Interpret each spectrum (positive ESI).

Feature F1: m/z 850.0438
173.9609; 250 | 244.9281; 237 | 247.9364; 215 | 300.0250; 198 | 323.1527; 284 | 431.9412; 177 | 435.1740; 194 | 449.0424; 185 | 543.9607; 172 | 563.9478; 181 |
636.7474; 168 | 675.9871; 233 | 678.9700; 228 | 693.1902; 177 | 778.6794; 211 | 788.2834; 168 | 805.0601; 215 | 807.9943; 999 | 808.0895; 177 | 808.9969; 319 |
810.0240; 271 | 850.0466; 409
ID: Precursor loses C3H6 to 807.9943. It comes off at 122 s.

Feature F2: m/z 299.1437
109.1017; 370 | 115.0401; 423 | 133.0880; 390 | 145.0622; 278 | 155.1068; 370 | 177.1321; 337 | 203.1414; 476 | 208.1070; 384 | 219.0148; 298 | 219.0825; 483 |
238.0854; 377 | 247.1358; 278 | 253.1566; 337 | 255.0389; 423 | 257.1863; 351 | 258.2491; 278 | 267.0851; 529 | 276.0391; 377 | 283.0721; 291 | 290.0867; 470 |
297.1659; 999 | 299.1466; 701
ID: Fragments with one fitting formula: 109.1017 C8H13+. It comes off at 176 s.

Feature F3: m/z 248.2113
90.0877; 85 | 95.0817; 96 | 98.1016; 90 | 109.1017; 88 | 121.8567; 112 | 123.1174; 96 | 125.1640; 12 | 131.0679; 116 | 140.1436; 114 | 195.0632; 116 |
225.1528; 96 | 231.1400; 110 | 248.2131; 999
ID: Fragments with one fitting formula: 140.1436 C9H18N+, 123.1174 C9H15+, 109.1017 C8H13+. It comes off at 217 s.

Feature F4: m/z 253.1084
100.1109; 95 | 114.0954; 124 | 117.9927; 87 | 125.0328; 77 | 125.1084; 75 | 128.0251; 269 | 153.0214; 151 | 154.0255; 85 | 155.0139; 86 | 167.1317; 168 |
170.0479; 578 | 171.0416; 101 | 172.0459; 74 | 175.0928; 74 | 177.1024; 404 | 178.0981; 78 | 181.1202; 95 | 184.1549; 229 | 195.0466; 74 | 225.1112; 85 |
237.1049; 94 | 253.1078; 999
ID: Fragments with one fitting formula: 100.1109 C6H14N+. It comes off at 231 s.

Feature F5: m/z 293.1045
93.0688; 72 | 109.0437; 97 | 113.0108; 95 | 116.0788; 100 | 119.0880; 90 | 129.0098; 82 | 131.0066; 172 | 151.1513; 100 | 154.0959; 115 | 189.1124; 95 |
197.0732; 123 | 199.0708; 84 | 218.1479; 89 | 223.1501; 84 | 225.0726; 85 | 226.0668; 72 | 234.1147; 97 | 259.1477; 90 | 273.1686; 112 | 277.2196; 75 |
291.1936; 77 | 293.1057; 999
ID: Best ion formula, uncertain: C15H18ClN2O2+. It comes off at 246 s.

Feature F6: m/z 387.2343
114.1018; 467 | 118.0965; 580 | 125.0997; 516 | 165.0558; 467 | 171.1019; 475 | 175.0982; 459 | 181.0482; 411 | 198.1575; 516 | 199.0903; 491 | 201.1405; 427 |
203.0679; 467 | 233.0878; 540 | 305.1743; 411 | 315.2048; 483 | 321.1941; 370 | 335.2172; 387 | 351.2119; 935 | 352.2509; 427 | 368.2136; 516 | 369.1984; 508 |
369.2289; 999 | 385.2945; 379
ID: Precursor loses 2 H2O to 351.2119. Fragments with one fitting formula: 118.0965 C4H12N3O+. It comes off at 258 s.

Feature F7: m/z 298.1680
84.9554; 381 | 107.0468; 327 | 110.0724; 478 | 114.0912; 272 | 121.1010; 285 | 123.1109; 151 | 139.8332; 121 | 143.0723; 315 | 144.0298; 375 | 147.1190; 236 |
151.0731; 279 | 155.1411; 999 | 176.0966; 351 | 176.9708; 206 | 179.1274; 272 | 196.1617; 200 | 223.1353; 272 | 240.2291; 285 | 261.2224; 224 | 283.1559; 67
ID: Precursor loses C2H5NO2 to 223.1353. Fragments with one fitting formula: 121.1010 C9H13+. It comes off at 288 s.

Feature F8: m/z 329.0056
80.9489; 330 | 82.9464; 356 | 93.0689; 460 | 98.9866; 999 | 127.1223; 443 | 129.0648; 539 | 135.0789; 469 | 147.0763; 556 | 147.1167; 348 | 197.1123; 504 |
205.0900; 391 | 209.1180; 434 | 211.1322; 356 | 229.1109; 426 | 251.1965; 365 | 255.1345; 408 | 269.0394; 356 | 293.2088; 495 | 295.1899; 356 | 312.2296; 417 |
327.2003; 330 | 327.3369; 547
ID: Fragments with one fitting formula: 127.1223 C7H15N2+. It comes off at 306 s.

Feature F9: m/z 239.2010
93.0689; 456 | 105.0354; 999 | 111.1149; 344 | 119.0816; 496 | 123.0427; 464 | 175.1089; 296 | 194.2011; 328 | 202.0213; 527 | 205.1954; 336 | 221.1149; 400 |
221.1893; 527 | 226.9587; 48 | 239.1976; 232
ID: Best ion formula, uncertain: C15H27O2+. It comes off at 346 s.

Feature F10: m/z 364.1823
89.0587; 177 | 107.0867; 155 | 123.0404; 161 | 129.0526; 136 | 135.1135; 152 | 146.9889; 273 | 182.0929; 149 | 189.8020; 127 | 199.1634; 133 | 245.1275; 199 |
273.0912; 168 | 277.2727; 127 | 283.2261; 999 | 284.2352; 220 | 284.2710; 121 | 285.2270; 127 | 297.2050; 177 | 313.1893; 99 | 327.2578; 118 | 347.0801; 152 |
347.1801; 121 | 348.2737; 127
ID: Fragments with one fitting formula: 107.0867 C8H11+, 89.0587 C4H9O2+. Commonly read as 89.0587 (polyethylene glycol unit), though other structures fit. It comes off at 349 s.

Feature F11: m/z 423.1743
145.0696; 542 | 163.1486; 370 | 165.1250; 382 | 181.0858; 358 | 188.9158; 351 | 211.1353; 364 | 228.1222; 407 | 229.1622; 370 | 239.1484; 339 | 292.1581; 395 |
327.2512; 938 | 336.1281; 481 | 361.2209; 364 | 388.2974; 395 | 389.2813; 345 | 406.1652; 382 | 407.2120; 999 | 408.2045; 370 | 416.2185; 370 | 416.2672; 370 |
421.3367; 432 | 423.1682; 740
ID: Fragments with one fitting formula: 163.1486 C12H19+. It comes off at 356 s.

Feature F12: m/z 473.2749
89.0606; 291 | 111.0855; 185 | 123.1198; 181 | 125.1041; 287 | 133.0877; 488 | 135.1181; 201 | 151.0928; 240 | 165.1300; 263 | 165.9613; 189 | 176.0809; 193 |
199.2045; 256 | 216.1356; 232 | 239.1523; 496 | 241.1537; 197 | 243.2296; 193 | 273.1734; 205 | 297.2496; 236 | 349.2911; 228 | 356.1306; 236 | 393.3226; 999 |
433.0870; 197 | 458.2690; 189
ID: Fragments with one fitting formula: 135.1181 C10H15+, 89.0606 C4H9O2+. Commonly read as 89.0606 (polyethylene glycol unit), though other structures fit. It comes off at 362 s.

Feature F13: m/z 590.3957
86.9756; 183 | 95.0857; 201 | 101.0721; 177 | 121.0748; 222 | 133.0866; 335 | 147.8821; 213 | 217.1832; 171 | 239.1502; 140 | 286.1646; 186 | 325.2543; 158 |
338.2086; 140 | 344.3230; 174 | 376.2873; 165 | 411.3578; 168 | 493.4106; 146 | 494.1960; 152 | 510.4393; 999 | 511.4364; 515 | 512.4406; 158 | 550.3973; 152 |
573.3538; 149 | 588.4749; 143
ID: Precursor loses SO3 to 510.4393. Fragments with one fitting formula: 101.0721 C4H9N2O+, 95.0857 C7H11+. It comes off at 461 s.

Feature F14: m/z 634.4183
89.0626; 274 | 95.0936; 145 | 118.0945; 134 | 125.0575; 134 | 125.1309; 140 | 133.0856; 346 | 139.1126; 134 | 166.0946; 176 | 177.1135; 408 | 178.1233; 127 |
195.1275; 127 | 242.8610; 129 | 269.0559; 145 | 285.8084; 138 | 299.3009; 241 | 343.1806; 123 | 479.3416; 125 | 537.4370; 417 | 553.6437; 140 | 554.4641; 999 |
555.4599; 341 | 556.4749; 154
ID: Precursor loses SO3 to 554.4641. Fragments with one fitting formula: 139.1126 C9H15O+, 125.1309 C9H17+. It comes off at 463 s.

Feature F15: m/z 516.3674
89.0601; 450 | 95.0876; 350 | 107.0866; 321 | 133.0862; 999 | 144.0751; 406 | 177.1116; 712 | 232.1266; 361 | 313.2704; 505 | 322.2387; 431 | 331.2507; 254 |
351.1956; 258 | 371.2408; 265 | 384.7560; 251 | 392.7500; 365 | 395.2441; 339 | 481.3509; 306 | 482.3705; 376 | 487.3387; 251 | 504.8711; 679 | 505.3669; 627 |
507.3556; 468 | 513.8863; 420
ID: Fragments with one fitting formula: 107.0866 C8H11+, 89.0601 C4H9O2+. Commonly read as 89.0601 (polyethylene glycol unit), though other structures fit. It comes off at 480 s.

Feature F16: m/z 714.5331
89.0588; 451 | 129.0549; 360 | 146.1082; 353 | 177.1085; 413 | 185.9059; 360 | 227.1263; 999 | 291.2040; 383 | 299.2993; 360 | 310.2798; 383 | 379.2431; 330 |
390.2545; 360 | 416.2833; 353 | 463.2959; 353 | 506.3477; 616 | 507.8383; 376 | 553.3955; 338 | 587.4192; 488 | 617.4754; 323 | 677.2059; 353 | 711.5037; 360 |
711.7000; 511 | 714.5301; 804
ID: Fragments with one fitting formula: 89.0588 C4H9O2+. Commonly read as 89.0588 (polyethylene glycol unit), though other structures fit. It comes off at 494 s.

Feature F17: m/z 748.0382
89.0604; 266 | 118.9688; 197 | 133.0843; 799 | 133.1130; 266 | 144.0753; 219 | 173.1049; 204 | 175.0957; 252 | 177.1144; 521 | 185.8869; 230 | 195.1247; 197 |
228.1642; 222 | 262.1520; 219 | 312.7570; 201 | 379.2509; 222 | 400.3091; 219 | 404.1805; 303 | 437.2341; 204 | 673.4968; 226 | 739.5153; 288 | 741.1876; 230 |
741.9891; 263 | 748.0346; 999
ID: Fragments with one fitting formula: 144.0753 C5H10N3O2+, 89.0604 C4H9O2+. Commonly read as 89.0604 (polyethylene glycol unit), though other structures fit. It comes off at 501 s.

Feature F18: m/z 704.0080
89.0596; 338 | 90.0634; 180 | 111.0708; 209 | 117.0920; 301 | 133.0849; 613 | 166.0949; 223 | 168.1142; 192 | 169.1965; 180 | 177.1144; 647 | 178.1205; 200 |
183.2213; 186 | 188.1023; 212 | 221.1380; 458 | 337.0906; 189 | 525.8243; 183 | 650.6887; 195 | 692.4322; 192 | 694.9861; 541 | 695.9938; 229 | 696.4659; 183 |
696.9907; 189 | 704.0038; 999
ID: Fragments with one fitting formula: 117.0920 C6H13O2+, 89.0596 C4H9O2+. Commonly read as 89.0596 (polyethylene glycol unit), though other structures fit. It comes off at 505 s.

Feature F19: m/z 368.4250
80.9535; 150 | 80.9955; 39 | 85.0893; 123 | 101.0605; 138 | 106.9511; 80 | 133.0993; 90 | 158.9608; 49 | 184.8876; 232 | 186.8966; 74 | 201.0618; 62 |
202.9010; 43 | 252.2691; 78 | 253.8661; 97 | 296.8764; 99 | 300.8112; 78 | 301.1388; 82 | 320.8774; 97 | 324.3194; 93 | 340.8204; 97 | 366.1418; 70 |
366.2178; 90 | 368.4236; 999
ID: Fragments with one fitting formula: 101.0605 C5H9O2+. It comes off at 549 s.

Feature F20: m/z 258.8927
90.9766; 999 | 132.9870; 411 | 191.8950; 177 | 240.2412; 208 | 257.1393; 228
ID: Reads as inorganic or metal-containing ion. A better scan would help confirm this. It comes off at 566 s.

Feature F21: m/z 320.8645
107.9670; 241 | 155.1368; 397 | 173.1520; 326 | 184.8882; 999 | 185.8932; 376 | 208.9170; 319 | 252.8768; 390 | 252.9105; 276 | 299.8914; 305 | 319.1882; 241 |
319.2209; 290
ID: Reads as inorganic or metal-containing ion. A better scan would help confirm this. It comes off at 580 s.

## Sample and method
Organism or sample type: Homo sapiens
Acquired on: maXis
Treatment: personal products resumed
Time: week 9
Method: C18 positive ESI, maXis Q-TOF
Material: skin swab, Face
Clinical group: healthy
Study: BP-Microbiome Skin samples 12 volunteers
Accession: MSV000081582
